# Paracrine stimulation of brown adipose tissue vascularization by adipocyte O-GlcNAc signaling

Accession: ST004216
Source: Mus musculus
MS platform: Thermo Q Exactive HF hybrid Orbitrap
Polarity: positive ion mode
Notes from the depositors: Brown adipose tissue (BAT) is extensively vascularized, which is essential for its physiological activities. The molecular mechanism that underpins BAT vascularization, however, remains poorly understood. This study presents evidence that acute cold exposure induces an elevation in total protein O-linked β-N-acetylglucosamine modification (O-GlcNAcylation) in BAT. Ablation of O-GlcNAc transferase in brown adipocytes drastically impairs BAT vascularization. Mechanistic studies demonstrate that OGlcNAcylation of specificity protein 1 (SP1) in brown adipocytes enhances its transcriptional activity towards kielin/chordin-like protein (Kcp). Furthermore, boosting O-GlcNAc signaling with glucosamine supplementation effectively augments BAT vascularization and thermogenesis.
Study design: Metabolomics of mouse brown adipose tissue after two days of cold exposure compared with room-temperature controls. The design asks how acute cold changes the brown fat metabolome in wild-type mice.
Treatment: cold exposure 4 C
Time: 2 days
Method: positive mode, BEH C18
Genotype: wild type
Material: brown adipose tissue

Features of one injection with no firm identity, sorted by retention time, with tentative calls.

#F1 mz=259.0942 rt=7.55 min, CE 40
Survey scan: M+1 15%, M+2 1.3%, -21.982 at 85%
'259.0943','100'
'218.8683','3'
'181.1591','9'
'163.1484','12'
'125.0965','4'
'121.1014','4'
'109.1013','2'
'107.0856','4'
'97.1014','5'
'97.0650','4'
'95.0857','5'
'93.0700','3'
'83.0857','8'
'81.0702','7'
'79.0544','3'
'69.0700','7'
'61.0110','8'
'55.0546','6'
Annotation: Composition C13H16NaO4+; not identified further. Class: Benzene and substituted derivatives. This ion alone may not settle the call. Confidence 0.98.
Annotated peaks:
55.0546 C4H7+
69.0700 C5H9+
79.0544 C6H7+
81.0702 C6H9+
83.0857 C6H11+
93.0700 C7H9+
95.0857 C7H11+
97.0650 C6H9O+
97.1014 C7H13+
107.0856 C8H11+
109.1013 C8H13+
121.1014 C9H13+
125.0965 C8H13O+
259.0943 C13H16NaO4+ precursor

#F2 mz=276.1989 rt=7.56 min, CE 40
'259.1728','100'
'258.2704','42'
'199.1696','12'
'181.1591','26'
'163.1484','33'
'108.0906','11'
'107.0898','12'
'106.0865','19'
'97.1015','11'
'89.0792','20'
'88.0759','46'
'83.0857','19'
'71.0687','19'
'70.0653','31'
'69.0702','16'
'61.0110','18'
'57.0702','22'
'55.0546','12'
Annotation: Mass differences fit NH3 to 259.1728. The spectrum may be mixed.

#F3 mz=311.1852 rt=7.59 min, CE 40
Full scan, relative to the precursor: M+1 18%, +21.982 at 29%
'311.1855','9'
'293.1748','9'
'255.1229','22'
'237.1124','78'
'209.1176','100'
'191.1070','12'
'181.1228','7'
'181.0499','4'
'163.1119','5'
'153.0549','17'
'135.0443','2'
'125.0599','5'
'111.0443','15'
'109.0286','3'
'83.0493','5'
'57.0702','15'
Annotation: C17H27O5+; most likely C17H26O5 as [M+H]+. No structure assigned. Confidence 0.90.
Annotated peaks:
57.0702 C4H9+
83.0493 C5H7O+
111.0443 C6H7O2+
125.0599 C7H9O2+
153.0549 C8H9O3+
163.1119 C11H15O+
181.1228 C11H17O2+
191.1070 C12H15O2+
209.1176 C12H17O3+
237.1124 C13H17O4+ loss of C4H10O
255.1229 C13H19O5+ loss of C4H8
293.1748 C17H25O4+ loss of H2O
311.1855 C17H27O5+ precursor

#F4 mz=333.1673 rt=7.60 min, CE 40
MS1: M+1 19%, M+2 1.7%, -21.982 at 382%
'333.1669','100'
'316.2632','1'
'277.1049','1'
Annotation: Ion formula probably C17H26NaO5+. Confidence 0.64.
Annotated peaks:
277.1049 C13H18NaO5+ loss of C4H8
333.1669 C17H26NaO5+ precursor

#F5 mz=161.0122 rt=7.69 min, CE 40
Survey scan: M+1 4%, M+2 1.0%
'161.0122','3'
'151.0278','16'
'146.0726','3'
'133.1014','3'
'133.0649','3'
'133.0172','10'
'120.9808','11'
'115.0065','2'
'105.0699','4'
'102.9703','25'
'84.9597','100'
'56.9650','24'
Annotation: Reads as calcium adduct ion (CaC4H9O4+). Confidence 0.79.

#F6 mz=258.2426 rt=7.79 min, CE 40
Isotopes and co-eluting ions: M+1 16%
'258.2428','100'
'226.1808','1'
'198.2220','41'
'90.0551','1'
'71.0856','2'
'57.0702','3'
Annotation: [M+H]+ of C15H31NO2; a weak lead is 3-(dodecylamino)propanoic acid, CCCCCCCCCCCCNCCC(=O)O or something close to it. Class: Carboxylic acids and derivatives. Confidence 0.52.
Structure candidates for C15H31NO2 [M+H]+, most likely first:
3-(dodecylamino)propanoic acid, CCCCCCCCCCCCNCCC(=O)O (52%)
not listed (48%)
Annotated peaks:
57.0702 C4H9+
198.2220 C13H28N+ loss of C2H4O2
258.2428 C15H32NO2+ precursor

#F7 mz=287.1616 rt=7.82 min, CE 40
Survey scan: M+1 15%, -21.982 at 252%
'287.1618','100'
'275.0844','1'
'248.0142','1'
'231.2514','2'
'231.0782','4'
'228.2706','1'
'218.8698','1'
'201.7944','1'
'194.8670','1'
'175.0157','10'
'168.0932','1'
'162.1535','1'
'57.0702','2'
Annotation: Composition C16H24NaO3+; not identified further. This ion alone may not settle the call.

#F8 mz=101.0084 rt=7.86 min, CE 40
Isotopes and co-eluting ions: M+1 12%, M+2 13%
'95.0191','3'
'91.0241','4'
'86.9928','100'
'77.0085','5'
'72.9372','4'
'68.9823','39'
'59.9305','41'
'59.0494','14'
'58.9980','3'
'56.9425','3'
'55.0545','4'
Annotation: Reads as magnesium adduct ion (MgC2H5O3+). Confidence 0.97.
